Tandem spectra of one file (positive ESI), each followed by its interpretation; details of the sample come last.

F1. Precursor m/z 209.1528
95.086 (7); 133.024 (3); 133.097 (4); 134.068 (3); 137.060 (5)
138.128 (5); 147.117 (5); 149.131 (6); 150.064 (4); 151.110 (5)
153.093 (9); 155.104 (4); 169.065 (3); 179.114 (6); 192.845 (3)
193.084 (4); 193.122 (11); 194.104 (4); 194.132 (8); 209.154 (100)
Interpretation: Ion formula probably C13H21O2+. It comes off at 505 s.

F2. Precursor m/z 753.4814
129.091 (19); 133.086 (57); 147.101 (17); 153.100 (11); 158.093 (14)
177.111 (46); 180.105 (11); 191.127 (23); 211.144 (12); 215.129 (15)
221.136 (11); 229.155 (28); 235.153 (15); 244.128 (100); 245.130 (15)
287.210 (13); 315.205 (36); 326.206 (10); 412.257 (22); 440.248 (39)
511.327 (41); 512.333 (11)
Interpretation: By mass alone: 129.091 C7H13O2+. Formula: undetermined. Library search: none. It comes off at 437 s.

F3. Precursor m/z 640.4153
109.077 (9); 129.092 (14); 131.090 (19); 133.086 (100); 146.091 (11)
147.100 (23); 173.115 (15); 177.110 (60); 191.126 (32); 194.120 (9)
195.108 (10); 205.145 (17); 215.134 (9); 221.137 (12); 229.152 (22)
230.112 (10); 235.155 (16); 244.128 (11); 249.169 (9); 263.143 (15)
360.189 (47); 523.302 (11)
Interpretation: By mass alone: 146.091 C5H12N3O2+, 133.086 C6H13O3+. Commonly read as 133.086 (polyethylene glycol unit), though other structures fit. Formula: undetermined. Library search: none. It comes off at 434 s.

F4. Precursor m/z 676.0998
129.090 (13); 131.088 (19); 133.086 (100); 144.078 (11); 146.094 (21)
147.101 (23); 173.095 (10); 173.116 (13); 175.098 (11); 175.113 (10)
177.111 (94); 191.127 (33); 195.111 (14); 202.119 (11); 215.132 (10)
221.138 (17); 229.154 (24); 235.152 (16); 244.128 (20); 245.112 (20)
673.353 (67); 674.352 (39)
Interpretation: By mass alone: 133.086 C6H13O3+. Commonly read as 133.086 (polyethylene glycol unit), though other structures fit. Formula: undetermined. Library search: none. It comes off at 404 s.

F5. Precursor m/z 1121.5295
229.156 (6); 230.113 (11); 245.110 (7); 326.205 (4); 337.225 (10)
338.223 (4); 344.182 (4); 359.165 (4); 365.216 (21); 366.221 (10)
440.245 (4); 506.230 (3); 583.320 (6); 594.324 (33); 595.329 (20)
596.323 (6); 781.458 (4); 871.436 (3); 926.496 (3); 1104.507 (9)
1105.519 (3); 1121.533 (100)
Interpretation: Precursor loses NH3 to 1104.507. Formula: undetermined. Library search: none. It comes off at 398 s.

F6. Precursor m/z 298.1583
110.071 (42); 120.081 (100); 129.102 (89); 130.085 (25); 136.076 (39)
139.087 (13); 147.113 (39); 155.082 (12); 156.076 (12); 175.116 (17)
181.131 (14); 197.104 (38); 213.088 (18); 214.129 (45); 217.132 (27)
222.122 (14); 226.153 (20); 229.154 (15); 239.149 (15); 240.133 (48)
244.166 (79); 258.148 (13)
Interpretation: By mass alone: 156.076 C6H10N3O2+, 136.076 C8H10NO+, 120.081 C8H10N+. Commonly read as 136.076 (tyrosine immonium), 120.081 (phenylalanine immonium), though other structures fit. Formula: undetermined. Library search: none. It comes off at 212 s.

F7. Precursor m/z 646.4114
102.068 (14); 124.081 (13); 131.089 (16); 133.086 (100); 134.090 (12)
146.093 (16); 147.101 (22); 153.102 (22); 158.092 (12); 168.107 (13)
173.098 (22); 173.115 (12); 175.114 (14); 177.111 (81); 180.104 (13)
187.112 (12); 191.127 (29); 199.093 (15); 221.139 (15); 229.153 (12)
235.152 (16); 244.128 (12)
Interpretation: By mass alone: 158.092 C6H12N3O2+, 153.102 C8H13N2O+, 133.086 C6H13O3+. Commonly read as 133.086 (polyethylene glycol unit), though other structures fit. Formula: undetermined. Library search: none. It comes off at 406 s.

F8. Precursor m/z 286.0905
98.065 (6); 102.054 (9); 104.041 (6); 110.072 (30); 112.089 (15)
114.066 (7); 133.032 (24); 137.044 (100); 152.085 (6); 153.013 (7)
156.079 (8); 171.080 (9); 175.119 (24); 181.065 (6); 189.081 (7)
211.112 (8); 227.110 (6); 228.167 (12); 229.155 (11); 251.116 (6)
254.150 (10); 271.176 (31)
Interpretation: Ion formula probably C10H17NNaO7+. Another ion of the same compound would help confirm this. Confidence 0.53. It comes off at 87 s.
Peak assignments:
- 137.044 = C4H9O5+
- 102.054 = C4H8NO2+

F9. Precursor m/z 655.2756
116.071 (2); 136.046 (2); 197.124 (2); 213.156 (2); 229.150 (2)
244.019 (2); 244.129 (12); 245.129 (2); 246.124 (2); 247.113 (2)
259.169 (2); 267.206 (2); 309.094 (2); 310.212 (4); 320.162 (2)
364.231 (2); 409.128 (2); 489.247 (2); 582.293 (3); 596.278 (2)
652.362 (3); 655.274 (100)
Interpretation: By mass alone: 116.071 C5H10NO2+. Formula: undetermined. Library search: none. It comes off at 583 s.

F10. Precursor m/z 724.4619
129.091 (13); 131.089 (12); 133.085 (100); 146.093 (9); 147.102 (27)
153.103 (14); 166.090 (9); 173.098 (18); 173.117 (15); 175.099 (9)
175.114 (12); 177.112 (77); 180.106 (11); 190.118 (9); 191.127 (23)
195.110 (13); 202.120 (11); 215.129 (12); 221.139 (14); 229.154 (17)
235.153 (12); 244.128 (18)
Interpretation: By mass alone: 153.103 C8H13N2O+, 147.102 C7H15O3+. Formula: undetermined. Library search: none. It comes off at 411 s.

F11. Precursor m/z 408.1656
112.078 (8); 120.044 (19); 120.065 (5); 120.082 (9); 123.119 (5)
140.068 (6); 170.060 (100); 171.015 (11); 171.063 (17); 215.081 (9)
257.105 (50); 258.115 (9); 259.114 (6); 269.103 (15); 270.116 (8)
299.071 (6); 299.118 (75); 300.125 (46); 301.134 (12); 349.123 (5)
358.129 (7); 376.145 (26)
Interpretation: By mass alone: 120.065 C4H10NO3+. Formula: undetermined. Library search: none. It comes off at 503 s.

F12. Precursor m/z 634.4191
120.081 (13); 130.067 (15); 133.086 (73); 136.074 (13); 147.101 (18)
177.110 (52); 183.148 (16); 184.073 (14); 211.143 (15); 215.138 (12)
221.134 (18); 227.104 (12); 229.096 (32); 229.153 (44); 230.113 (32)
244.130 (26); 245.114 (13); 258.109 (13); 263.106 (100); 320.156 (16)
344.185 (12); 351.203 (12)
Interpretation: By mass alone: 133.086 C6H13O3+, 120.081 C8H10N+. Commonly read as 133.086 (polyethylene glycol unit), though other structures fit. Formula: undetermined. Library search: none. It comes off at 360 s.

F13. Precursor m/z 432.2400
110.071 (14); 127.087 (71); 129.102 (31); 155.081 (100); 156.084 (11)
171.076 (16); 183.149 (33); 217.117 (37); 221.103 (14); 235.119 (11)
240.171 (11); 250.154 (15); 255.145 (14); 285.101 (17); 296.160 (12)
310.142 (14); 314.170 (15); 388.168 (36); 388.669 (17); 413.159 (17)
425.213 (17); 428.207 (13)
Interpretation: By mass alone: 127.087 C6H11N2O+, 110.071 C5H8N3+. Formula: undetermined. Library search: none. It comes off at 222 s.

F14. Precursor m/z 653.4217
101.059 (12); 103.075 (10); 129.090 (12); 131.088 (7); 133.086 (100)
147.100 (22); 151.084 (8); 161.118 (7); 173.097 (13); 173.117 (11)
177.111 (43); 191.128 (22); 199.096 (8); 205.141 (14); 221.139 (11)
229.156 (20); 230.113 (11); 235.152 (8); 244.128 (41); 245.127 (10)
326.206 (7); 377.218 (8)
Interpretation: By mass alone: 173.117 C9H17O3+, 103.075 C5H11O2+. Formula: undetermined. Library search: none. It comes off at 434 s.

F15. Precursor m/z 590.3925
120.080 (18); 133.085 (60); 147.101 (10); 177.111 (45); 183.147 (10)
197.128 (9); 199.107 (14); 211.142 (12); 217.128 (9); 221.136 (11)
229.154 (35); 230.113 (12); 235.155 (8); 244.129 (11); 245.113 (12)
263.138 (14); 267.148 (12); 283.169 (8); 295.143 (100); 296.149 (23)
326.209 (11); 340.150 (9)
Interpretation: By mass alone: 147.101 C7H15O3+, 120.080 C8H10N+. Commonly read as 120.080 (phenylalanine immonium), though other structures fit. Formula: undetermined. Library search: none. It comes off at 359 s.

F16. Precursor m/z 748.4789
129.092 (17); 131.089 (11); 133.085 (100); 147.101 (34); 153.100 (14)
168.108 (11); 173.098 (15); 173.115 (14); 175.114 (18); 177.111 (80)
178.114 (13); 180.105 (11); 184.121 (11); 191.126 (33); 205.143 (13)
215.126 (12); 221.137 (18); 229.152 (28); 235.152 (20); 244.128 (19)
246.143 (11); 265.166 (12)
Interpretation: Formula: undetermined. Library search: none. It comes off at 427 s.

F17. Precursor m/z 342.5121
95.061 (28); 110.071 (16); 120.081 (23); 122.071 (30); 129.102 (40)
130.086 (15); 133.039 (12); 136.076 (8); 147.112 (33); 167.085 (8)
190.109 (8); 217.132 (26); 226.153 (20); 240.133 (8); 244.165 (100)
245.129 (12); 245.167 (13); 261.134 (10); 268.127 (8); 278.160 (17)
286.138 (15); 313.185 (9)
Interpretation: By mass alone: 136.076 C8H10NO+, 120.081 C8H10N+, 95.061 C5H7N2+. Commonly read as 120.081 (phenylalanine immonium), though other structures fit. Formula: undetermined. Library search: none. It comes off at 224 s.

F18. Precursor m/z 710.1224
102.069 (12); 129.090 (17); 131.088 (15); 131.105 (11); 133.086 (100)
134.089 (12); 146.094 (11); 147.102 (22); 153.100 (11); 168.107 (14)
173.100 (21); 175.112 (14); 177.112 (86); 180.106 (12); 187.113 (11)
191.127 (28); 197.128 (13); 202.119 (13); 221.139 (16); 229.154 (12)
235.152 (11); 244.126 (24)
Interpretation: By mass alone: 147.102 C7H15O3+, 133.086 C6H13O3+. Commonly read as 133.086 (polyethylene glycol unit), though other structures fit. Formula: undetermined. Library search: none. It comes off at 411 s.

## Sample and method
Organism: Cutibacterium acnes
Acquired on: maXis
Preparation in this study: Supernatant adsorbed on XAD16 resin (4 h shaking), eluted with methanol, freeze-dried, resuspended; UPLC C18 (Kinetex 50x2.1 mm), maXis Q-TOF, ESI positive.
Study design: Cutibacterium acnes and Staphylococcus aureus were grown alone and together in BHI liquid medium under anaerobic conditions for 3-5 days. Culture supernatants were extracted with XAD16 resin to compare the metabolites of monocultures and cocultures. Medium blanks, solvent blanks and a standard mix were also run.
Run details: strain: KPA171202; method: C18 reversed phase, ESI positive, maXis Q-TOF; treatment: monoculture; medium: BHI liquid medium; setting: anaerobic culture; material: culture supernatant XAD16 extract
Title: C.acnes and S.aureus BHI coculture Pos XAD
